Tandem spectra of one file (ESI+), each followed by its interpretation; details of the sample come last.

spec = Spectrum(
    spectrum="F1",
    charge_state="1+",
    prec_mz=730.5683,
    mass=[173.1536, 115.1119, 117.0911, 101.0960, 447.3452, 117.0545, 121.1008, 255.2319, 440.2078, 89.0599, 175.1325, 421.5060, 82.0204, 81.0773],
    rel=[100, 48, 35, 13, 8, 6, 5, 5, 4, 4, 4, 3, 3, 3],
    ion=["C10H21O2+", "C7H15O+", "C6H13O2+", "C6H13O+", "", "C5H9O3+", "C9H13+", "C16H31O2+", "", "", "", "", "", ""]
)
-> Ion C37H80NO12+, likely [M+NH4]+ of C37H76O12; structure open. Likely class: Organooxygen compounds. RT 11.1 min.
Chance of each structure for C37H76O12 [M+NH4]+: 38% CCCCOCC(C)OCC(C)OCC(C)OCC(C)OCC(C)OCC(C)OCC(C)OCC(C)OCC(C)OCC(C)OCC(C)O; 13% CCCCOC(C)COC(C)COC(C)COC(C)COC(C)COC(C)COC(C)COC(C)COC(C)COC(C)COC(C)CO; 3% CCCCOCCCOCCCOCCCOCCCOCCCOCCCOCCCOCCCOCCCOCCCOCCCO; 46% other

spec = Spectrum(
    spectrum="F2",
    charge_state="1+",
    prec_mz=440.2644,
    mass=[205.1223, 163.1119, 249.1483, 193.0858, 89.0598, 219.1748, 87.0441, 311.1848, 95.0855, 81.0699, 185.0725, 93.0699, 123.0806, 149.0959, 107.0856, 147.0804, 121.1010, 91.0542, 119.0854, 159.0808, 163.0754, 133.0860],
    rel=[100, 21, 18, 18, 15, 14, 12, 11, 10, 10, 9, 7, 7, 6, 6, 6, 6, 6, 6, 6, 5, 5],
    ion=["C13H17O2+", "C11H15O+", "C15H21O3+", "C11H13O3+", "C4H9O2+", "C15H23O+", "C4H7O2+", "C17H27O5+", "C7H11+", "C6H9+", "", "C7H9+", "C8H11O+", "C10H13O+", "C8H11+", "C10H11O+", "C9H13+", "C7H7+", "C9H11+", "C11H11O+", "C10H11O2+", "C6H13O3+"]
)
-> Tentative composition C23H38NO7+. RT 11.0 min.

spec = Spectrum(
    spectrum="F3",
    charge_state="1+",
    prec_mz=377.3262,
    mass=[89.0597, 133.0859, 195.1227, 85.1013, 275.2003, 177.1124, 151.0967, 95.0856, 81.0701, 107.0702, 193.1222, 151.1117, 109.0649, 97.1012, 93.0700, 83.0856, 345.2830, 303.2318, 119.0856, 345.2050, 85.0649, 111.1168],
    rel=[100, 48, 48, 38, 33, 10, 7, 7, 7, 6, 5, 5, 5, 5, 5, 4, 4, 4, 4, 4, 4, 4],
    ion=["", "", "C8H19O5+", "C6H13+", "", "", "C6H15O4+", "C7H11+", "C6H9+", "C4H11O3+", "", "C10H15O+", "C7H9O+", "C7H13+", "C7H9+", "C6H11+", "", "", "C9H11+", "", "", ""]
)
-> Tentatively 2-[2-[2-(2-tridecoxyethoxy)ethoxy]ethoxy]ethanol, CCCCCCCCCCCCCOCCOCCOCCOCCO or a related isomer (C21H44O5, [M+H]+). Likely class: Organooxygen compounds. RT 10.9 min.
Chance of each structure for C21H44O5 [M+H]+: 59% 2-[2-[2-(2-tridecoxyethoxy)ethoxy]ethoxy]ethanol, CCCCCCCCCCCCCOCCOCCOCCOCCO; 41% other

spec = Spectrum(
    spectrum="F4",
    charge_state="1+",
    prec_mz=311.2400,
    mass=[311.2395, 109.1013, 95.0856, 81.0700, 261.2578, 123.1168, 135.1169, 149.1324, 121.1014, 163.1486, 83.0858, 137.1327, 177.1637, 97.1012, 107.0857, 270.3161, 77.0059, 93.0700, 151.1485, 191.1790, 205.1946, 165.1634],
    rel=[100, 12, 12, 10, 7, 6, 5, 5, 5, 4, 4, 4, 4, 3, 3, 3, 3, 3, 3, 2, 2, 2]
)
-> Low-mass fragments fit 165.1634 C12H21+, 163.1486 C12H19+, 151.1485 C11H19+, 149.1324 C11H17+, 137.1327 C10H17+, 135.1169 C10H15+, 123.1168 C9H15+, 121.1014 C9H13+, 109.1013 C8H13+, 107.0857 C8H11+, 97.1012 C7H13+, 95.0856 C7H11+, 93.0700 C7H9+, 83.0858 C6H11+, 81.0700 C6H9+. Ranked ion formulas (unconfirmed): C19H35OS+ 0.20. RT 11.1 min.

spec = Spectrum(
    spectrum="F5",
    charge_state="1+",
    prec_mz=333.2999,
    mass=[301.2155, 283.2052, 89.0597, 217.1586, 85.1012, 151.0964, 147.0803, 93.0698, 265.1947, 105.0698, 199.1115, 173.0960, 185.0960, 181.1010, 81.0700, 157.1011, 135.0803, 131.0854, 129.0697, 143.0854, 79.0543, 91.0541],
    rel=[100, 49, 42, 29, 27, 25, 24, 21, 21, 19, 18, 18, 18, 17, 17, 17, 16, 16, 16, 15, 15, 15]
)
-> Tentative composition C19H41O4+. RT 10.9 min.

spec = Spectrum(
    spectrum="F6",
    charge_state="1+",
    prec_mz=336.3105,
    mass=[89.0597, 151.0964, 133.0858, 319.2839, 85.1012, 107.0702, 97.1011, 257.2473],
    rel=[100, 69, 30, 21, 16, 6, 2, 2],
    ion=["", "C6H15O4+", "", "C18H39O4+ (NH3 lost)", "C6H13+", "C4H11O3+", "", ""]
)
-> [M+NH4]+ of C18H38O4; probably Triethylene Glycol Monododecyl Ether, CCCCCCCCCCCCOCCOCCOCCO or a near isomer. Likely class: Organooxygen compounds. RT 10.9 min.
Chance of each structure for C18H38O4 [M+NH4]+: 72% Triethylene Glycol Monododecyl Ether, CCCCCCCCCCCCOCCOCCOCCO; 6% 2-[2-[2-(10-methylundecoxy)ethoxy]ethoxy]ethanol, CC(C)CCCCCCCCCOCCOCCOCCO; 5% 2-[2-[2-(3-methylundecoxy)ethoxy]ethoxy]ethanol, CCCCCCCCC(C)CCOCCOCCOCCO; 4% 2-[2-[2-(9-methylundecoxy)ethoxy]ethoxy]ethanol, CCC(C)CCCCCCCCOCCOCCOCCO; 3% 2-[2-[2-(5-methylundecoxy)ethoxy]ethoxy]ethanol, CCCCCCC(C)CCCCOCCOCCOCCO; 10% other

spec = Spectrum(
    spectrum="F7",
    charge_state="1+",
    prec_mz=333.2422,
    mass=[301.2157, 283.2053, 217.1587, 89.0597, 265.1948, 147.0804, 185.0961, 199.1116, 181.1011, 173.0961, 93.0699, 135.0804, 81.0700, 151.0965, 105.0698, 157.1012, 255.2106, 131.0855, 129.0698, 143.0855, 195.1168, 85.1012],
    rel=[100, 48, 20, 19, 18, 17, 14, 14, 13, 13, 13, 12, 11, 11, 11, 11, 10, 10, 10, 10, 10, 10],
    ion=["C20H29O2+ (CH4O lost)", "C20H27O+ (CH6O2 lost)", "C15H21O+", "", "C20H25+ (CH8O3 lost)", "C10H11O+", "", "", "C14H13+", "C12H13O+", "C7H9+", "C9H11O+", "C6H9+", "", "C8H9+", "C12H13+", "C19H27+ (C2H6O3 lost)", "C10H11+", "C10H9+", "C11H11+", "", "C6H13+"]
)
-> Ion C21H33O3+, likely [M+H]+ of C21H32O3; structure open. RT 10.9 min.
Chance of each structure: 5% CCCCCCC=CC1=C(CC=CCCCC(=O)OC)C(=O)CC1 as [M+H]+ (in silico); 4% CCCCCC=CC=C1C(=O)C=CC1CCCCCCC(=O)OC as [M+H]+; 3% Prostaglandin A1 methyl ester, CCCCCC(O)C=CC1C=CC(=O)C1CCCCCCC(=O)OC as [M+H-H2O]+; 88% other

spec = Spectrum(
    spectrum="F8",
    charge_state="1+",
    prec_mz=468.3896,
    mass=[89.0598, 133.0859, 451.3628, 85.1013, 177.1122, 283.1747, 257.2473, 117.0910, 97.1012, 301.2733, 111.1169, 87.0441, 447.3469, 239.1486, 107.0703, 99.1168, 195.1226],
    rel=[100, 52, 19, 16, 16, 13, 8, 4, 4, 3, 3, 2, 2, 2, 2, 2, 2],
    ion=["", "", "C24H51O7+ (NH3 lost)", "C6H13+", "", "C12H27O7+", "C16H33O2+", "", "", "", "", "", "", "", "", "", ""]
)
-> Ion C24H54NO7+, likely [M+NH4]+ of C24H50O7; structure open. Likely class: Organooxygen compounds. RT 10.9 min.
Chance of each structure for C24H50O7 [M+NH4]+: 38% Hexaethylene glycol monododecyl ether, CCCCCCCCCCCCOCCOCCOCCOCCOCCOCCO; 5% CCCCCCCCCCC(C)OCCOCCOCCOCCOCCOCCO (in silico); 57% other

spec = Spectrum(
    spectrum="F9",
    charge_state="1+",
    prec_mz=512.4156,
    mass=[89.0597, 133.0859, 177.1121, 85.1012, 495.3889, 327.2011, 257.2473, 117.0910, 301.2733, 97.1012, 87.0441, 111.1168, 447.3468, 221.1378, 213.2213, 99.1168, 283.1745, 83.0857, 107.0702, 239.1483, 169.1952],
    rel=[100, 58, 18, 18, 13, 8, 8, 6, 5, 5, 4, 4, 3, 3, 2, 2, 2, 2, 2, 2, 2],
    ion=["C4H9O2+", "C6H13O3+", "C8H17O4+", "C6H13+", "C26H55O8+ (NH3 lost)", "C14H31O8+", "C16H33O2+", "C6H13O2+", "", "C7H13+", "C4H7O2+", "", "", "", "", "", "", "", "", "", ""]
)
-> [M+NH4]+ of C26H54O8; probably Dodecylheptaglycol, CCCCCCCCCCCCOCCOCCOCCOCCOCCOCCOCCO or a near isomer. Likely class: Organooxygen compounds. RT 10.9 min.
Chance of each structure for C26H54O8 [M+NH4]+: 70% Dodecylheptaglycol, CCCCCCCCCCCCOCCOCCOCCOCCOCCOCCOCCO; 30% other

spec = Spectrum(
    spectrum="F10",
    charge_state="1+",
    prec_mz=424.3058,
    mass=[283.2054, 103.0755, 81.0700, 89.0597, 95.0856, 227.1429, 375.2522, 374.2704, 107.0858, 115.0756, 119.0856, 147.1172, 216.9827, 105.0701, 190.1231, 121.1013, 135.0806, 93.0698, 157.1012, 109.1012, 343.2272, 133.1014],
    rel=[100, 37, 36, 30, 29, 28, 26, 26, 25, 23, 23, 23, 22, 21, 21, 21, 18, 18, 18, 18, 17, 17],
    ion=["", "C5H11O2+", "C6H9+", "", "C7H11+", "C16H19O+", "C23H35O4+ (CH7NO lost)", "", "C8H11+", "C6H11O2+", "C9H11+", "C11H15+", "", "C8H9+", "C12H16NO+", "C9H13+", "C9H11O+", "C7H9+", "C12H13+", "C8H13+", "C22H31O3+ (C2H11NO2 lost)", "C10H13+"]
)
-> Tentative composition C24H42NO5+. RT 11.1 min.

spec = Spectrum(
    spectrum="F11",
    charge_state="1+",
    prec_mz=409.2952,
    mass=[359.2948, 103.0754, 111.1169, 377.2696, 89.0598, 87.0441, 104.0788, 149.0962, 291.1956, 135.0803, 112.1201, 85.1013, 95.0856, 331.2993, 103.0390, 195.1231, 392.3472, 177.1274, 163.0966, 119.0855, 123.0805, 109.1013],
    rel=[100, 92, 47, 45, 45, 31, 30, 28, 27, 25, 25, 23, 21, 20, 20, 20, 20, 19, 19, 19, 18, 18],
    ion=["", "C5H11O2+", "C8H15+", "C23H37O4+ (CH4O lost)", "", "C4H7O2+", "", "C10H13O+", "C18H27O3+", "C9H11O+", "", "C6H13+", "C7H11+", "C23H39O+ (CH2O4 lost)", "C4H7O3+", "C8H19O5+", "", "C12H17O+", "C7H15O4+", "C9H11+", "C8H11O+", "C8H13+"]
)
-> Ion C24H41O5+, likely [M+H]+ of C24H40O5; structure open. RT 11.0 min.

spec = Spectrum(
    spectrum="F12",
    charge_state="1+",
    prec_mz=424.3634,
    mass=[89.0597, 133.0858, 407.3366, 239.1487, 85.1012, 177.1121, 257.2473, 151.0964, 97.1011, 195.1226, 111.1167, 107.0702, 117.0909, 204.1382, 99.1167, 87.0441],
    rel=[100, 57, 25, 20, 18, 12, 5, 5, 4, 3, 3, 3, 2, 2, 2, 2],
    ion=["", "", "C22H47O6+ (NH3 lost)", "C10H23O6+", "C6H13+", "", "", "C6H15O4+", "", "", "", "", "", "", "", ""]
)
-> [M+NH4]+ of C22H46O6; probably Laureth-5, CCCCCCCCCCCCOCCOCCOCCOCCOCCO or a near isomer. Likely class: Organooxygen compounds. RT 10.9 min.
Chance of each structure for C22H46O6 [M+NH4]+: 82% Laureth-5, CCCCCCCCCCCCOCCOCCOCCOCCOCCO; 18% other

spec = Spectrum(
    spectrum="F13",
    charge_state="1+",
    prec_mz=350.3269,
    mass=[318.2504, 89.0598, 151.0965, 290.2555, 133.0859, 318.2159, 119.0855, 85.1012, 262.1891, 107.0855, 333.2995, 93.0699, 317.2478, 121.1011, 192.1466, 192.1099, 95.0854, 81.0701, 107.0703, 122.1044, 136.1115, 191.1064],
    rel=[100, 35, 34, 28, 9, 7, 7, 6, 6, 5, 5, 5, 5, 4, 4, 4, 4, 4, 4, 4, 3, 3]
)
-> Ion formula C19H44NO4+; adduct and structure open. Some main peaks are unassigned, so the spectrum may be mixed. RT 11.1 min.

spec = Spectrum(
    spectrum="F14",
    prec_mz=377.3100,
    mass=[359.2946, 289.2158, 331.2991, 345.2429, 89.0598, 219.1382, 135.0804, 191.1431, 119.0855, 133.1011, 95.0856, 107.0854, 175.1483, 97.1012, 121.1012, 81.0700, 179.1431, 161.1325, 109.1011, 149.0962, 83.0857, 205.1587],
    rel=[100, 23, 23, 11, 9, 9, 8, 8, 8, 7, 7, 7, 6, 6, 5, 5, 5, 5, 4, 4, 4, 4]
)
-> Low-mass fragments fit 135.0804 C9H11O+, 133.1011 C10H13+, 121.1012 C9H13+, 119.0855 C9H11+, 107.0854 C8H11+, 97.1012 C7H13+, 95.0856 C7H11+, 89.0598 C4H9O2+, 81.0700 C6H9+. RT 11.1 min.

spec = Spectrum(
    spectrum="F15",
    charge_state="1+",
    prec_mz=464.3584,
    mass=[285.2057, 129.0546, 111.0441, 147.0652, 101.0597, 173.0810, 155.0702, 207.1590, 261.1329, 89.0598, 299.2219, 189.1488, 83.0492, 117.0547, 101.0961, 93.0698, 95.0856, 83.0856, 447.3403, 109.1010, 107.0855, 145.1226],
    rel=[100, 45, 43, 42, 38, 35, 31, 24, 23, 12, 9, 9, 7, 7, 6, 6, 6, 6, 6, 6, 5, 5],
    ion=["", "C6H9O3+", "C6H7O2+", "C6H11O4+", "C5H9O2+", "C8H13O4+", "C8H11O3+", "C10H23O4+", "", "", "", "C10H21O3+", "C5H7O+", "C5H9O3+", "C6H13O+", "C7H9+", "C7H11+", "C6H11+", "", "C8H13+", "C8H11+", "C8H17O2+"]
)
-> Ion C24H50NO7+, likely [M+NH4]+ of C24H46O7; structure open. RT 11.0 min.

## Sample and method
Source given for the study: environmental samples
Instrument: Q Exactive
Run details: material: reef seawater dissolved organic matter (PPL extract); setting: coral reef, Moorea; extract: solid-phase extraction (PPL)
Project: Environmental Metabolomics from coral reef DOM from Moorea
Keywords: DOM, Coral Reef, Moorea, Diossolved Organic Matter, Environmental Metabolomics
